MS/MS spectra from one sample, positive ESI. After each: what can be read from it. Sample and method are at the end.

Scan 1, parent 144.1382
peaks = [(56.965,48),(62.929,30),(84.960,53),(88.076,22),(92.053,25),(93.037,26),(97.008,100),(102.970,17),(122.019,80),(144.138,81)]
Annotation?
Ion formula C8H18NO+; adduct and structure open. A better scan would help confirm this. Much of the strong signal is not assigned to this ion. Retention time: 298 s.

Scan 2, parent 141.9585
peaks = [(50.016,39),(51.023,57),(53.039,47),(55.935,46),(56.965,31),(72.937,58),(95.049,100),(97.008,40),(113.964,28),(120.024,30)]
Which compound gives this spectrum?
Probably not a sample metabolite as such: iron adduct ion, FeC3H4NO2+. Retention time: 301 s.

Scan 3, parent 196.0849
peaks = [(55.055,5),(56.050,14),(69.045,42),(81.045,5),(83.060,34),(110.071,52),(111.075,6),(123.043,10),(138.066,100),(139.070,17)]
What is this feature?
Small ions: 81.045 C4H5N2+, 69.045 C3H5N2+, 56.050 C3H6N+, 55.055 C4H7+. Retention time: 309 s.

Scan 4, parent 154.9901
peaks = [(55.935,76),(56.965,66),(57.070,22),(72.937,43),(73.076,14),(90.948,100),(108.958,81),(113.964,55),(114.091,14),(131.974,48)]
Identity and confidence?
Reads as inorganic or metal-containing ion. Retention time: 303 s.

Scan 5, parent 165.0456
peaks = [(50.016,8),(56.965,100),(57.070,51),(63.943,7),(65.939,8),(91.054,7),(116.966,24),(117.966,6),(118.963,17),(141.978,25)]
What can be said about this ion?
Small ions: 91.054 C7H7+. Retention time: 299 s.

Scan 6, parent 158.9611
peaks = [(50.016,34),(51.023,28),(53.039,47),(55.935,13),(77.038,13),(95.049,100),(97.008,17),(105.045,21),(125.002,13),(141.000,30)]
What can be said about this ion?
Probably not a sample metabolite as such: iron adduct ion, FeC3H5NO3+. A better scan would help confirm this. Retention time: 299 s.

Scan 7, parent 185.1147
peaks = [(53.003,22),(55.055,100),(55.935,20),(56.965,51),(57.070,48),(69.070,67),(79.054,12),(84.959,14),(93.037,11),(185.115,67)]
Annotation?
Small ions: 57.070 C4H9+. Retention time: 307 s.

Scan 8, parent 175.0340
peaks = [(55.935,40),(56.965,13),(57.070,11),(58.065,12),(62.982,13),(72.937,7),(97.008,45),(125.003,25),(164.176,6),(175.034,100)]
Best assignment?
Not annotated. Retention time: 297 s.

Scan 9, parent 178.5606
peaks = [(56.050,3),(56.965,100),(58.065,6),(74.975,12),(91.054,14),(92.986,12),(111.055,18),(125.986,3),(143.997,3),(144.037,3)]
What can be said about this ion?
Unassigned. Retention time: 309 s.

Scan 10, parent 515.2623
peaks = [(172.141,2),(182.058,19,"C10H9NNaO+"),(210.053,80,"C11H9NNaO2+"),(211.057,4),(245.967,2),(269.126,100,"C14H18N2NaO2+"),(269.155,3),(270.128,4),(401.919,2),(515.263,54,"C28H36N4NaO4+ precursor")]
Annotation?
Best ion formula, uncertain: C28H36N4NaO4+. Retention time: 298 s.

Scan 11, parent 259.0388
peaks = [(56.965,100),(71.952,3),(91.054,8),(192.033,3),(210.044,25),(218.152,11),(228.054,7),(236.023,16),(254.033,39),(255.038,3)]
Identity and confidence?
Probably not a sample metabolite as such: calcium adduct ion, CaC11H11N2O3+. Retention time: 310 s.

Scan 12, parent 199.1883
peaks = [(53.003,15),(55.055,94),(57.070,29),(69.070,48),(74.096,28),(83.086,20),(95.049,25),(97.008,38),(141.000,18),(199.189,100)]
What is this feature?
Ion C12H24NO+, likely [M+H]+ of C12H23NO; structure open. The selected precursor is its M+1 isotope peak. Retention time: 306 s.

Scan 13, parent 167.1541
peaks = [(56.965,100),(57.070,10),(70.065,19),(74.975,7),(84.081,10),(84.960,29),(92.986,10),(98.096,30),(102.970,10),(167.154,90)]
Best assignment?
Best ion formula, uncertain: C10H19N2+. The call may need more than this one scan. Much of the strong signal is not assigned to this ion. Retention time: 309 s.

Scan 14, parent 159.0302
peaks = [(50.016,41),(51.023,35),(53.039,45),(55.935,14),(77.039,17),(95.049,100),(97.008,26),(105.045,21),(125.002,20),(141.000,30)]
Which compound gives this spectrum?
Ion formula C6H8NO2S+; adduct and structure open. The selected precursor is its M+1 isotope peak. Retention time: 299 s.

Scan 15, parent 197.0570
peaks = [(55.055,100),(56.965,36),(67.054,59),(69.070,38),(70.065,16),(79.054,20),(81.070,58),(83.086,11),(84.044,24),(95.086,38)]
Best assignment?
Small ions: 84.044 C4H6NO+, 83.086 C6H11+, 79.054 C6H7+, 70.065 C4H8N+, 69.070 C5H9+, 67.054 C5H7+, 55.055 C4H7+. Retention time: 304 s.

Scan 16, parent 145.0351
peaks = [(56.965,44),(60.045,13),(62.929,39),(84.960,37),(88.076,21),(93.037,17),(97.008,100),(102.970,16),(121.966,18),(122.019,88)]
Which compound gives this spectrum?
Unassigned. Retention time: 306 s.

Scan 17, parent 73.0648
peaks = [(50.799,2),(53.003,5),(55.055,100,"C4H7+ (H2O lost)"),(57.058,4),(59.521,4),(60.958,12),(73.065,23,"C4H9O+ precursor")]
What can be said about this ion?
Ion C4H9O+, likely [M+H]+ of C4H8O; structure open. Retention time: 303 s.
Ranked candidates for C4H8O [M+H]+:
Tetrahydrofuran, C1CCOC1: 0.34
Butanone, CCC(C)=O: 0.08
2-methylpropanal, CC(C)C=O: 0.06
Cyclobutanol, OC1CCC1: 0.03
not listed: 0.49

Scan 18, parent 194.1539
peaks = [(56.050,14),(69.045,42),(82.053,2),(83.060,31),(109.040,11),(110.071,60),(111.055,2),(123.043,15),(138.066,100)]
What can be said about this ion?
Best ion formula, uncertain: C12H20NO+. A better scan would help confirm this. Much of the strong signal is not assigned to this ion. Retention time: 308 s.

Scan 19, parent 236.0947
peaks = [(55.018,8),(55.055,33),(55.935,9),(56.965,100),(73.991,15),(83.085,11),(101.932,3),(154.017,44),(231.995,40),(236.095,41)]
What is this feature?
Small ions: 83.085 C6H11+, 55.055 C4H7+, 55.018 C3H3O+. Retention time: 302 s.

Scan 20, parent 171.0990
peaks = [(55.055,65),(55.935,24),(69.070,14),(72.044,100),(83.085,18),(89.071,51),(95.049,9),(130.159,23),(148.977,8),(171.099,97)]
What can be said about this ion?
Small ions: 95.049 C6H7O+. Retention time: 304 s.

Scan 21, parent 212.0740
peaks = [(50.016,42,"C4H2+•"),(51.023,54,"C4H3+ (C6H11NO2S lost)"),(53.039,44,"C4H5+ (C6H9NO2S lost)"),(56.965,10),(70.065,29,"C4H8N+ (C6H6O2S lost)"),(91.923,6),(95.049,100,"C6H7O+ (C4H7NOS lost)"),(105.045,10),(141.000,63,"C6H5O2S+ (C4H9N lost)"),(212.074,31,"C10H14NO2S+ precursor")]
Best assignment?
Best ion formula, uncertain: C10H14NO2S+. Retention time: 299 s.
Ranked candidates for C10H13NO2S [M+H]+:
1-(benzenesulfonyl)pyrrolidine, O=S(=O)(c1ccccc1)N1CCCC1: 0.44
not listed: 0.56

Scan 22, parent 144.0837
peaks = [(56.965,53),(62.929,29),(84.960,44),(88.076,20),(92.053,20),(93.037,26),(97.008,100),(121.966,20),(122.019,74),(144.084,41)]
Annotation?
No annotation. Retention time: 299 s.

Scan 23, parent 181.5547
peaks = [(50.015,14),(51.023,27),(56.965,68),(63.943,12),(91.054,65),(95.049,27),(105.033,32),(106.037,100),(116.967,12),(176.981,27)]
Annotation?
Unassigned. Retention time: 311 s.

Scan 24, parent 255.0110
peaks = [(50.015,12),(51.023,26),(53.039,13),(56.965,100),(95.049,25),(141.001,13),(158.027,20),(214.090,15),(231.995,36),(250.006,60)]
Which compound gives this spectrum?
Small ions: 53.039 C4H5+, 51.023 C4H3+. Retention time: 306 s.

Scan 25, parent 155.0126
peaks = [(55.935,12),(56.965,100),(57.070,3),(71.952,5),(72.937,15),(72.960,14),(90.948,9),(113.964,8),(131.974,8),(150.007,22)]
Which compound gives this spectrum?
Reads as inorganic or metal-containing ion. Retention time: 309 s.

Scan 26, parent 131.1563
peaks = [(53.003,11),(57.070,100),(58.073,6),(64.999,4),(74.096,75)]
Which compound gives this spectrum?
Small ions: 74.096 C4H12N+, 57.070 C4H9+. Retention time: 305 s.

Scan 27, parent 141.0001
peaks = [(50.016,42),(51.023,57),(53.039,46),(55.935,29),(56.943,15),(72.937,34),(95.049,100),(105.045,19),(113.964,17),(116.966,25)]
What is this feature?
Ion formula C6H5O2S+; adduct and structure open. Much of the strong signal is not assigned to this ion. Retention time: 312 s.

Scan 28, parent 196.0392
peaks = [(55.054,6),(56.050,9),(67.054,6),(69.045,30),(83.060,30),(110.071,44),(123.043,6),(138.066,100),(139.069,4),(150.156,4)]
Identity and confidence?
Small ions: 69.045 C3H5N2+, 56.050 C3H6N+, 55.054 C4H7+. Retention time: 310 s.

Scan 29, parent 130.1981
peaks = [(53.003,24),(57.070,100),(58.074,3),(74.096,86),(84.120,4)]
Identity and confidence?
Not annotated. Retention time: 305 s.

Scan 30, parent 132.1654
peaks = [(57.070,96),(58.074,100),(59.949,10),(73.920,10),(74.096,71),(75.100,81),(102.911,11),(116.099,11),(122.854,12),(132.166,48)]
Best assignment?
Unassigned. Retention time: 305 s.

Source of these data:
Sample origin: Homo sapiens
Acquired on: Q Exactive
Run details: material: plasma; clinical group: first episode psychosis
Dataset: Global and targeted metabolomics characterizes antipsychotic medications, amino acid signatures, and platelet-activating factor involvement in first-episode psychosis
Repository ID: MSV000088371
